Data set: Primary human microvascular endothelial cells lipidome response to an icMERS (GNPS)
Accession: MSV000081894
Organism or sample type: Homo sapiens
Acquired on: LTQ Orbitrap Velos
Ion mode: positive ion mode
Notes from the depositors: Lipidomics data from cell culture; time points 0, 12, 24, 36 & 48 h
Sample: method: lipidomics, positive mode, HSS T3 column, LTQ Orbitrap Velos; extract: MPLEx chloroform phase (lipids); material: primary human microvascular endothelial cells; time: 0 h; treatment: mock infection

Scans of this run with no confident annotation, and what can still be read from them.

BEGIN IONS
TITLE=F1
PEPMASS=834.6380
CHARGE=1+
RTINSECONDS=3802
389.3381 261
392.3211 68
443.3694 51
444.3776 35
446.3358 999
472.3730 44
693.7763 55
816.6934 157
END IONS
The ion is C49H89NO7P+. A better scan would help confirm this.

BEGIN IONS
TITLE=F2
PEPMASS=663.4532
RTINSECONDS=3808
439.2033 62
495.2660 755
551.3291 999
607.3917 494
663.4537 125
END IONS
[M+H]+ of C42H63O4P; probably Tris(2,4-di-tert-butylphenyl)phosphate, CC(C)(C)c1ccc(OP(=O)(Oc2ccc(C(C)(C)C)cc2C(C)(C)C)Oc2ccc(C(C)(C)C)cc2C(C)(C)C)c(C(C)(C)C)c1 or a near isomer. Estimated probability 0.75.
Peak formulas, by exact mass: 439.2033 = C26H32O4P+; 495.2660 = C30H40O4P+; 551.3291 = C34H48O4P+; 607.3917 = C38H56O4P+; 663.4537 = C42H64O4P+ precursor
Ranked candidates for C42H63O4P [M+H]+: Tris(2,4-di-tert-butylphenyl)phosphate, CC(C)(C)c1ccc(OP(=O)(Oc2ccc(C(C)(C)C)cc2C(C)(C)C)Oc2ccc(C(C)(C)C)cc2C(C)(C)C)c(C(C)(C)C)c1: 40%; tris(3,5-ditert-butylphenyl) phosphate, CC(C)(C)c1cc(OP(=O)(Oc2cc(C(C)(C)C)cc(C(C)(C)C)c2)Oc2cc(C(C)(C)C)cc(C(C)(C)C)c2)cc(C(C)(C)C)c1: 4%; none of these: 56%

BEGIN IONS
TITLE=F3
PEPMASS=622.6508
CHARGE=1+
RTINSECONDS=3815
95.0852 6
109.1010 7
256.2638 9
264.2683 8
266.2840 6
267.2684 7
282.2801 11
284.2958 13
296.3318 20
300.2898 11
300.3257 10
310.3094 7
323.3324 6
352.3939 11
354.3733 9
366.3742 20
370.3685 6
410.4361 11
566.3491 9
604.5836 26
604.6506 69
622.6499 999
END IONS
Ion formula probably C41H84NO2+. A better scan would help confirm this. Estimated probability 0.86.
Peak formulas, by exact mass: 95.0852 = C7H11+; 109.1010 = C8H13+; 256.2638 = C16H34NO+; 264.2683 = C18H34N+; 266.2840 = C18H36N+; 267.2684 = C18H35O+; 282.2801 = C18H36NO+; 284.2958 = C18H38NO+; 296.3318 = C20H42N+; 300.2898 = C18H38NO2+; 300.3257 = C19H42NO+; 310.3094 = C20H40NO+; 323.3324 = C22H43O+; 352.3939 = C24H50N+; 354.3733 = C23H48NO+; 366.3742 = C24H48NO+; 370.3685 = C23H48NO2+; 410.4361 = C27H56NO+; 622.6499 = C41H84NO2+ precursor

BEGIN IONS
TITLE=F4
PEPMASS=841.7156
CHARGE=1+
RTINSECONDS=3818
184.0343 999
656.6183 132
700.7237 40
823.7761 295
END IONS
Ion formula probably C49H98N2O6P+. A better scan would help confirm this. Some main peaks are unassigned, so the spectrum may be mixed.

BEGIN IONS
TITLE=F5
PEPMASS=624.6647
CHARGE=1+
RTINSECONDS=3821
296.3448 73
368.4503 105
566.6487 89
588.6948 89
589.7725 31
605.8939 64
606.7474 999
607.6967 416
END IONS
Ion formula probably C41H86NO2+.

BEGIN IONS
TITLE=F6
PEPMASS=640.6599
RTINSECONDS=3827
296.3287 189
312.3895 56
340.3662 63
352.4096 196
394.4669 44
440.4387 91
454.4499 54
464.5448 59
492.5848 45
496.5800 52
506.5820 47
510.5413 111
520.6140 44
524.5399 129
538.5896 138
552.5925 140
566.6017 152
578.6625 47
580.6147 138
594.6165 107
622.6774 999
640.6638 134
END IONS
Likely inorganic or metal-containing ion. Estimated probability 0.65.

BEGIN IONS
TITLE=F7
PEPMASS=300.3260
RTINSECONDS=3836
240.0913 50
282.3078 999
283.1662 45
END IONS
Ion formula probably C19H42NO+. Some main peaks are unassigned, so the spectrum may be mixed.

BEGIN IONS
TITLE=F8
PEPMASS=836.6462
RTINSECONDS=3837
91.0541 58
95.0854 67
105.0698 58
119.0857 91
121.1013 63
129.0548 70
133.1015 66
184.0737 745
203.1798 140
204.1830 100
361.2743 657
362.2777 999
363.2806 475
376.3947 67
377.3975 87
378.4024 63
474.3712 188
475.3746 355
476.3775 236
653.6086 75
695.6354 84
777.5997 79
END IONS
Small ions: 133.1015 C10H13+, 129.0548 C6H9O3+, 121.1013 C9H13+, 119.0857 C9H11+, 105.0698 C8H9+, 95.0854 C7H11+, 91.0541 C7H7+. Formula: undetermined. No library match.
